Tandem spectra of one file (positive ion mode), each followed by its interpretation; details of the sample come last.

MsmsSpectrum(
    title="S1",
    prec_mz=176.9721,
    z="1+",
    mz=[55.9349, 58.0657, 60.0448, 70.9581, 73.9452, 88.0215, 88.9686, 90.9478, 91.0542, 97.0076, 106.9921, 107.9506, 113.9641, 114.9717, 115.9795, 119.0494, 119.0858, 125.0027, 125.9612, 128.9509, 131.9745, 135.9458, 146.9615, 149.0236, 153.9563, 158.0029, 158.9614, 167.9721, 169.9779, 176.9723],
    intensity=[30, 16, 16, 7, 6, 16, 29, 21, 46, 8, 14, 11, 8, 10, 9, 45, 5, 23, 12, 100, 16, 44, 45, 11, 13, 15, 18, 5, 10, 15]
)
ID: Reads as inorganic or metal-containing ion. Estimated probability 0.80. RT = 2.2 min

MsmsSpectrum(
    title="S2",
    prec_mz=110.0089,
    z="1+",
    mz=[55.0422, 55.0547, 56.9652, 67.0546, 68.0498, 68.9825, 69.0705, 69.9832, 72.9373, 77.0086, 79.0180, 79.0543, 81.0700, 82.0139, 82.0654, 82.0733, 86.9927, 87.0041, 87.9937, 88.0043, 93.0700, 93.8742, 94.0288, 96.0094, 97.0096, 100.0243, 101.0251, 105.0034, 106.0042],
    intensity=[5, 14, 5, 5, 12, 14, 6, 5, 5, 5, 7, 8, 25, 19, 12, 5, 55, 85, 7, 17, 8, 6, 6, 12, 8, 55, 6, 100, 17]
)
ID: Probably not a sample metabolite as such: magnesium adduct ion, MgC3H4NO2+. Estimated probability 0.96. RT = 2.2 min

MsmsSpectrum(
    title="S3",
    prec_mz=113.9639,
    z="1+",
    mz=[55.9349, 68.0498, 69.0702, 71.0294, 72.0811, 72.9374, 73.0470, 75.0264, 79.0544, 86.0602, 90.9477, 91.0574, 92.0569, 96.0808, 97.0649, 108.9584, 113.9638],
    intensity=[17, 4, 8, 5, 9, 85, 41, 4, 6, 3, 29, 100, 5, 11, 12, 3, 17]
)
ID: Probably not a sample metabolite as such: iron adduct ion, FeC2H4NO+. Estimated probability 0.97. RT = 2.2 min

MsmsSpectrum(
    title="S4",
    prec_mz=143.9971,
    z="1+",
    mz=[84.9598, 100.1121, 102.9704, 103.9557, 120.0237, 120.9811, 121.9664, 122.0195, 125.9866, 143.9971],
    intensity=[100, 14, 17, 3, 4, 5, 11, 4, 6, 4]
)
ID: Reads as inorganic or metal-containing ion. Estimated probability 0.80. RT = 2.2 min

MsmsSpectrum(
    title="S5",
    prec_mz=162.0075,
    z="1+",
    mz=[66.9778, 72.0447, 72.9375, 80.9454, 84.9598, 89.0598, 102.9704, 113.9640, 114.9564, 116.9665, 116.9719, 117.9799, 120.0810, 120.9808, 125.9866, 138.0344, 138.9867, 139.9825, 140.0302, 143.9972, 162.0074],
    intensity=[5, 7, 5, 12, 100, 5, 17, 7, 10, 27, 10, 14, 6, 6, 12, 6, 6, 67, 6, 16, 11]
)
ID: Reads as inorganic or metal-containing ion. Estimated probability 0.80. RT = 2.2 min

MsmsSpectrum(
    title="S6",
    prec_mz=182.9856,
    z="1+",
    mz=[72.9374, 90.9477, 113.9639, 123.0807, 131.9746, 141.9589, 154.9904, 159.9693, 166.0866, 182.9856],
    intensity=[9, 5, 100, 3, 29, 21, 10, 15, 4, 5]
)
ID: Reads as inorganic or metal-containing ion. Estimated probability 0.80. RT = 2.2 min

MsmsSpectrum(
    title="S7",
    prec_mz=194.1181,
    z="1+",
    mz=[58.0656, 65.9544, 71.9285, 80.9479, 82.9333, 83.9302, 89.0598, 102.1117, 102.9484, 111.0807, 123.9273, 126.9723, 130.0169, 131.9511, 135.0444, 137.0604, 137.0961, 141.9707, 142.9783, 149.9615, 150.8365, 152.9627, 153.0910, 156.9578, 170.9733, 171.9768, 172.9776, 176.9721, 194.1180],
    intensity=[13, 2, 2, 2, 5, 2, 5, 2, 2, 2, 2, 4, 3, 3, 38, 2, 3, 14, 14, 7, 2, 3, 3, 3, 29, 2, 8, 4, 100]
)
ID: Neutral losses: C3H9N to 135.0444. Ion formula C11H16NO2+; adduct and structure open. This scan alone may not settle the call. RT = 2.3 min

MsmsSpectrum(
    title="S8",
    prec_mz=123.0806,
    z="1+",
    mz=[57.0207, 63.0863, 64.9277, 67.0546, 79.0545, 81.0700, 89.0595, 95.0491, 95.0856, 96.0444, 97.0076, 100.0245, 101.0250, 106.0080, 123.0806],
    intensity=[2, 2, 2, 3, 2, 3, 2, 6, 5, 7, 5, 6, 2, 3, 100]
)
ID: Neutral losses: CO to 95.0856, C2H4 to 95.0491, C2H2O to 81.0700. C8H11O+; most likely C8H10O as [M+H]+. No structure assigned. RT = 2.3 min

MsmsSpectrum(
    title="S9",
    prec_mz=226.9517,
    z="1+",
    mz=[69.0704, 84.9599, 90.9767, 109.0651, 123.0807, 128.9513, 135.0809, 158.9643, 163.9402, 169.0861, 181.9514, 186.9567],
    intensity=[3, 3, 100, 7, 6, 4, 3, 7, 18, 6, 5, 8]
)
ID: Reads as inorganic or metal-containing ion. Estimated probability 0.80. RT = 2.3 min

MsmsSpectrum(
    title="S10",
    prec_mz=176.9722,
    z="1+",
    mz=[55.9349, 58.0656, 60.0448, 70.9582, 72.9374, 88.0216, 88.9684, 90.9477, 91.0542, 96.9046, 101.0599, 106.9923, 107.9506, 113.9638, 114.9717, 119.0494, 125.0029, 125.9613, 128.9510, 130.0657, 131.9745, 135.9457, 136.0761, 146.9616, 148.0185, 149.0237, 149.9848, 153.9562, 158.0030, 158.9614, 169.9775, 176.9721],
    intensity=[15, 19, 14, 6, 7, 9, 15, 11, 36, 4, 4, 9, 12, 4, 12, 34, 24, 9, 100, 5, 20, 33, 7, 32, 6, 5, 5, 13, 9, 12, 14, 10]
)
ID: Reads as inorganic or metal-containing ion. Estimated probability 0.80. RT = 2.3 min

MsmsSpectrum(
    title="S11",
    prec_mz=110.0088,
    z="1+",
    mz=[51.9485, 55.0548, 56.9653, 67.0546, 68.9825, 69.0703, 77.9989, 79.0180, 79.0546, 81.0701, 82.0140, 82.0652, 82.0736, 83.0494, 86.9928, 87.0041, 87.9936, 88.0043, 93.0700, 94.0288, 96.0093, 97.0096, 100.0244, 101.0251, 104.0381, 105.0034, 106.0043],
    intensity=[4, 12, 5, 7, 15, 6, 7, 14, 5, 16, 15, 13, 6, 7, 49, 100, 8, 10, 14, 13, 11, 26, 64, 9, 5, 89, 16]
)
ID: Probably not a sample metabolite as such: magnesium adduct ion, MgC3H4NO2+. Estimated probability 0.96. RT = 2.3 min

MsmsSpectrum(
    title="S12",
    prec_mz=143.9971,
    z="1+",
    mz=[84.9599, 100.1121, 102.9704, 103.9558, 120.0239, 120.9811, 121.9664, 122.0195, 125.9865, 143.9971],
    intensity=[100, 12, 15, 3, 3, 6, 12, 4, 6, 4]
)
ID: Reads as inorganic or metal-containing ion. Estimated probability 0.80. RT = 2.4 min

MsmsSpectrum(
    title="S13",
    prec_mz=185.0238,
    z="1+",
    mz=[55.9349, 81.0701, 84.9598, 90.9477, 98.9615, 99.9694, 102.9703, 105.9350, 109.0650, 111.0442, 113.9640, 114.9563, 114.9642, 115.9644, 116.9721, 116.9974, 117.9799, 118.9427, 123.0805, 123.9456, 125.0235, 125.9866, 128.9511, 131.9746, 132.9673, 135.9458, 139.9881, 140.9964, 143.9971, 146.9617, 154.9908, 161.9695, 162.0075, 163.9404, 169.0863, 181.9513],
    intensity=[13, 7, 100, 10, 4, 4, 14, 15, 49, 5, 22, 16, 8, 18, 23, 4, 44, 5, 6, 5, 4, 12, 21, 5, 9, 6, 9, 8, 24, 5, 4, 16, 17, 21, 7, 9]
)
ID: Reads as inorganic or metal-containing ion. Estimated probability 0.80. RT = 2.4 min

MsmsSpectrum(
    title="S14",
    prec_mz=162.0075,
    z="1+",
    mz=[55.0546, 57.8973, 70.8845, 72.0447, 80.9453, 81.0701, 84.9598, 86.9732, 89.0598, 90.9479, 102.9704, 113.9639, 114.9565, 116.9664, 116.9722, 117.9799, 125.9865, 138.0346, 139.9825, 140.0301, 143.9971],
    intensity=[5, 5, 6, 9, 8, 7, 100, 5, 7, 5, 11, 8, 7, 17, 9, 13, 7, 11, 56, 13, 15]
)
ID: Reads as inorganic or metal-containing ion. Estimated probability 0.80. RT = 2.4 min

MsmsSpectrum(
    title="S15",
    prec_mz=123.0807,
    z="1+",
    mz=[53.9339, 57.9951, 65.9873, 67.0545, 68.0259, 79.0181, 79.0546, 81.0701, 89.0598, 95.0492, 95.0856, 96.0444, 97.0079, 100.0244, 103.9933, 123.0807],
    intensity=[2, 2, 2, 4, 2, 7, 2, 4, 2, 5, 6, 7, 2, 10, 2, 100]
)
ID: Neutral losses: CO to 95.0856, C2H4 to 95.0492, C2H2O to 81.0701. C8H11O+; most likely C8H10O as [M+H]+. No structure assigned. Estimated probability 0.91. RT = 2.4 min

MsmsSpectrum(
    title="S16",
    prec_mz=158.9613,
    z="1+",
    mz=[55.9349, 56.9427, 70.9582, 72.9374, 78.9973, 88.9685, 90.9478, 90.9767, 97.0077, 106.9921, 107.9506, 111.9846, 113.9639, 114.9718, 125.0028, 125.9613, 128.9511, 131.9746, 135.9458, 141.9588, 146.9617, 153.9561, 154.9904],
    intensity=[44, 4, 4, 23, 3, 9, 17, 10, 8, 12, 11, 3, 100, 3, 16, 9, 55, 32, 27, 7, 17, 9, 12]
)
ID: Reads as inorganic or metal-containing ion. Estimated probability 0.80. RT = 2.5 min

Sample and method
Instrument: Q Exactive
Run type: blank
Data set: Nicotine Feeding Response Metabolomics
